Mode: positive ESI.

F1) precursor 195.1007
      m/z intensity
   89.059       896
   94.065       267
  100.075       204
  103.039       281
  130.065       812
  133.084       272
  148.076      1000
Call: Composition C11H15O3+; not identified further. Possibly formed in the source. Much of the strong signal is not assigned to this ion. The spectrum may be mixed. It comes off at 3.1 min. Energy setting: 20.

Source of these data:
Organism: Homo sapiens
Acquired on: Bruker Impact II QqTOF
Preparation in this study: Serum extracted with methanol and methyl tert-butyl ether, polar phase reconstituted in acetonitrile/water; HILIC (SeQuant ZIC-pHILIC) LC-MS/MS on Bruker Impact II QqTOF, data-dependent acquisition, positive mode.
Material: serum
Clinical group: decompensated NAFLD-related cirrhosis
Method: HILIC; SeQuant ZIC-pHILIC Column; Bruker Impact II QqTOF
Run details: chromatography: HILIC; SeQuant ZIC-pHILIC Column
Project: Cirrhosis-related metabolomics study
